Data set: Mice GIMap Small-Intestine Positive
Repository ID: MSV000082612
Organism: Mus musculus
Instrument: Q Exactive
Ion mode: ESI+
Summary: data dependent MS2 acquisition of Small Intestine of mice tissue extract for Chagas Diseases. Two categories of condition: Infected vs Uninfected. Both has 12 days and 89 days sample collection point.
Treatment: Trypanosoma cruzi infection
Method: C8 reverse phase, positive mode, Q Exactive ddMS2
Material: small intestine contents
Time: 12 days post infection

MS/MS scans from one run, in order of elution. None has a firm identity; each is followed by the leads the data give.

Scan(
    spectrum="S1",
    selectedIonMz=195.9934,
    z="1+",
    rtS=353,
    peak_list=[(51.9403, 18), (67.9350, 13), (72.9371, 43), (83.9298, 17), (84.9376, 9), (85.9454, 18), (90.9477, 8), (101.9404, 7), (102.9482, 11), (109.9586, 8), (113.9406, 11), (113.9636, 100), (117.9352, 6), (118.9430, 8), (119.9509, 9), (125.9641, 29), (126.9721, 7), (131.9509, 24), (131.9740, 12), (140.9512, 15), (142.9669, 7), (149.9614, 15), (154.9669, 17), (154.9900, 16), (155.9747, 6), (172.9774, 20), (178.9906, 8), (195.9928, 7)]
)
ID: Reads as inorganic or metal-containing ion.

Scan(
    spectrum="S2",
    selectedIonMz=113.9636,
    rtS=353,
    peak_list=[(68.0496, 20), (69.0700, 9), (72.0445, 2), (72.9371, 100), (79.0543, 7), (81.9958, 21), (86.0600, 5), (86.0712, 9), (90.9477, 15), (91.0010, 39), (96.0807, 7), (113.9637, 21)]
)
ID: Reads as iron adduct ion (FeC2H4NO+).

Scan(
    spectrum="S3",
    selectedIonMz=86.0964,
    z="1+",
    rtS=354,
    peak_list=[(53.0026, 2), (56.0498, 1, "C3H6N+ (loss of C2H6)"), (57.0577, 3), (58.0654, 3, "C3H8N+ (loss of C2H4)"), (68.0496, 1), (69.0336, 5), (69.0700, 17, "C5H9+ (loss of NH3)"), (86.0964, 100, "C5H12N+ (precursor)")]
)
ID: C5H12N+; most likely C5H11N as [M+H]+. No structure assigned.

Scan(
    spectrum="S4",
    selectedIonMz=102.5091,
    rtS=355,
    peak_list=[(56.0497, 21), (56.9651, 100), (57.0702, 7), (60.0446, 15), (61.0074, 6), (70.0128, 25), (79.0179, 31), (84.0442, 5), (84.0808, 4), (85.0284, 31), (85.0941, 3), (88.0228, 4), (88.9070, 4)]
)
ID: No annotation.

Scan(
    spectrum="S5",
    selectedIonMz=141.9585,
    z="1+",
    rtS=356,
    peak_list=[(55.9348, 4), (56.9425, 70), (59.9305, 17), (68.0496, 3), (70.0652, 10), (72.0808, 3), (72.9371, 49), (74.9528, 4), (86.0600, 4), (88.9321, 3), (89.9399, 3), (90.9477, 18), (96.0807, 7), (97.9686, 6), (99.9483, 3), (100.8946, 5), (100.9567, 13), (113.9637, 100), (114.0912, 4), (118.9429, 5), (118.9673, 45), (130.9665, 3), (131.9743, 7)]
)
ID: Reads as inorganic or metal-containing ion.

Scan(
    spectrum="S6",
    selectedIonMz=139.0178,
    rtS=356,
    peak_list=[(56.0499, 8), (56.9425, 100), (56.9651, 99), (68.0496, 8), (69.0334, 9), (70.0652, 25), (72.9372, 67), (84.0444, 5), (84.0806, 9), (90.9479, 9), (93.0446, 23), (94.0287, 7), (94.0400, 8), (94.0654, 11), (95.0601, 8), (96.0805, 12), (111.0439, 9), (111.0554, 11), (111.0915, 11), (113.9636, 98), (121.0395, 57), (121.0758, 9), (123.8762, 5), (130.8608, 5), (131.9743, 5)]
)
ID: Reads as inorganic or metal-containing ion.

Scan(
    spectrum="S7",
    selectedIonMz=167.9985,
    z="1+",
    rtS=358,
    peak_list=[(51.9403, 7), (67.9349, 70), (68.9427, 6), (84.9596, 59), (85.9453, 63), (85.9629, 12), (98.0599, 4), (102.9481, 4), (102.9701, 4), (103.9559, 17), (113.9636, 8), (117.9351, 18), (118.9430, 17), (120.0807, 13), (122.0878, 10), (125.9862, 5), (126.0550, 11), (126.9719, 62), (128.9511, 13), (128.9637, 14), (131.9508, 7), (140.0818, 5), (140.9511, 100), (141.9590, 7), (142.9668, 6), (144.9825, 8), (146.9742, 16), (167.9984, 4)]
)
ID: Reads as inorganic or metal-containing ion.

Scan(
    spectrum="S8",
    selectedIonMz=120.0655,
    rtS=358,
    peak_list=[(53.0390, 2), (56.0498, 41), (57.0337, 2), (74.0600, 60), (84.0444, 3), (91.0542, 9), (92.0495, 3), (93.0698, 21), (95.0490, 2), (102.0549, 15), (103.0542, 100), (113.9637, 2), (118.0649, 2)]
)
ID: C4H10NO3+; most likely C4H9NO3 as [M+H]+. No structure assigned.

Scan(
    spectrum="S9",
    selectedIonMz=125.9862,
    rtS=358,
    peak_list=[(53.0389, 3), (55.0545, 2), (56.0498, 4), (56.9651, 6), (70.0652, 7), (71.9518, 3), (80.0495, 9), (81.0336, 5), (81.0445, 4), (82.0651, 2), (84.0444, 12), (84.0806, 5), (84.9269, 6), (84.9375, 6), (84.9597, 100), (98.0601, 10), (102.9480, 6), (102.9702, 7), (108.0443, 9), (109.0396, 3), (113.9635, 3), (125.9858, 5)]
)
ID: Reads as calcium adduct ion (CaC3H4NO2+).

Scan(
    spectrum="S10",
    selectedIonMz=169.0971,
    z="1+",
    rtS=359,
    peak_list=[(67.9350, 9), (68.9351, 21), (70.0652, 82, "C4H8N+ (loss of C4H5NO2)"), (72.0444, 11, "C3H6NO+ (loss of C5H7NO)"), (72.9371, 7), (81.0699, 6, "C6H9+ (loss of C2H4N2O2)"), (84.0444, 11, "C4H6NO+ (loss of C4H7NO)"), (84.0807, 5, "C5H10N+ (loss of C3H3NO2)"), (85.9454, 8), (86.9456, 18), (86.9557, 15), (86.9638, 9), (95.0855, 6, "C7H11+ (loss of CH2N2O2)"), (96.0808, 6, "C6H10N+ (loss of C2H3NO2)"), (98.0600, 38, "C5H8NO+ (loss of C3H5NO)"), (99.0552, 14, "C4H7N2O+ (loss of C4H6O)"), (109.0285, 6, "C6H5O2+ (loss of C2H8N2)"), (113.9636, 16), (123.0803, 5), (127.9723, 17), (140.9513, 7), (141.0544, 16), (141.0656, 6, "C6H9N2O2+ (loss of C2H4)"), (141.1021, 12, "C7H13N2O+ (loss of CO)"), (141.9512, 28), (151.0862, 11, "C8H11N2O+ (loss of H2O)"), (152.0342, 15), (169.0970, 100, "C8H13N2O2+ (precursor)")]
)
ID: Tentatively Cyclo(-Ala-Pro), CC1N=C(O)C2CCCN2C1=O (C8H12N2O2, [M+H]+).
Structure candidates for C8H12N2O2 [M+H]+, most likely first: Cyclo(-Ala-Pro), CC1N=C(O)C2CCCN2C1=O 0.51 | N-prop-2-enoylpyrrolidine-2-carboxamide, C=CC(=O)NC(=O)C1CCCN1 0.04 | not listed 0.45

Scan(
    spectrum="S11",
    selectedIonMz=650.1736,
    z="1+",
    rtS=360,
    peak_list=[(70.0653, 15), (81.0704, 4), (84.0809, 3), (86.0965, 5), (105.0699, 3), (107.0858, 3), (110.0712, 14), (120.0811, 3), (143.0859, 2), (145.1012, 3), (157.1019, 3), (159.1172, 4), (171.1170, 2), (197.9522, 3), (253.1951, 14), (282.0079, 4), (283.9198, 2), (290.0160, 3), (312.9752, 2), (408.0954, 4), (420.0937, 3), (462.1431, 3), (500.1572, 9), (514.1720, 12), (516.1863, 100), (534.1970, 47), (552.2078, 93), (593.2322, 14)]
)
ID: Small ions: 110.0712 C5H8N3+, 70.0653 C4H8N+.

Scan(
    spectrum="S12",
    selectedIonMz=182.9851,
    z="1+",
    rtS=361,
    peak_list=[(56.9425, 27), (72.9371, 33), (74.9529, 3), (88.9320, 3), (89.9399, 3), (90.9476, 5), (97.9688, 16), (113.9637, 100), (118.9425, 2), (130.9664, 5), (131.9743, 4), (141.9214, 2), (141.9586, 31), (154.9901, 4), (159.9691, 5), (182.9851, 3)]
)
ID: Reads as inorganic or metal-containing ion.

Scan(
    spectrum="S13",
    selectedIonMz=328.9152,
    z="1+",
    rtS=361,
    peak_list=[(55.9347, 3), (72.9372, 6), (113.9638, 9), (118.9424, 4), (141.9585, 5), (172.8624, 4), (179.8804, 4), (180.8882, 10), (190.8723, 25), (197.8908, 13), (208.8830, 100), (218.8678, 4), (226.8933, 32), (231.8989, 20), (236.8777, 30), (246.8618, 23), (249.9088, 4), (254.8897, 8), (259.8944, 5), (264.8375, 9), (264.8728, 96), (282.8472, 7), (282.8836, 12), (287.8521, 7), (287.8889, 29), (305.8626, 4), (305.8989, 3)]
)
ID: Reads as inorganic or metal-containing ion.

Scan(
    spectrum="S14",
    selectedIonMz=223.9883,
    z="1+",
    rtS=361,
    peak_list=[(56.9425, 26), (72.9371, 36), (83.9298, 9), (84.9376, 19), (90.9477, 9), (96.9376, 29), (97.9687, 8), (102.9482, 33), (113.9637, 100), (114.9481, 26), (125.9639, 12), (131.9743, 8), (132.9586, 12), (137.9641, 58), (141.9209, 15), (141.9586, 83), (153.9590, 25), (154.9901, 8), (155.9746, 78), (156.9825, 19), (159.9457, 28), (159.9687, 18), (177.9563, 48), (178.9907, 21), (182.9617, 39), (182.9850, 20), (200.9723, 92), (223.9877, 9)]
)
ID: Reads as inorganic or metal-containing ion.

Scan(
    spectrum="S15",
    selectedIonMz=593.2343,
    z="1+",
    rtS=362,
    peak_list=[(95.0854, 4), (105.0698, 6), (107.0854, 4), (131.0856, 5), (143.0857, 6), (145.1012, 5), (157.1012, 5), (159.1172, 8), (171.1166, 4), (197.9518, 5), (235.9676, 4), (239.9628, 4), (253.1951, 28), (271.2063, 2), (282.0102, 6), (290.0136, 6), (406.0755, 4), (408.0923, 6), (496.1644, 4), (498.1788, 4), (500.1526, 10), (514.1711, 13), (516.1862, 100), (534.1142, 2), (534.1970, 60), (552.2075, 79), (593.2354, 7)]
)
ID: Formula candidates: C28H37N2O12+ (89% of fragment height). Top candidate: [M+H]+ of C28H36N2O12. If C28H37N2O12+: fragment formulas: 552.2075 C26H34NO12+, 534.1970 C26H32NO11+, 516.1862 C26H30NO10+, 514.1711 C26H28NO10+, 408.0923 C18H18NO10+, 406.0755 C18H16NO10+, 290.0136 C9H8NO10+, 253.1951 C19H25+, 239.9628 C4H2NO11+, 197.9518 C2NO10+, 171.1166 C13H15+, 159.1172 C12H15+, 157.1012 C12H13+, 145.1012 C11H13+, 143.0857 C11H11+, 131.0856 C10H11+, 107.0854 C8H11+, 105.0698 C8H9+.
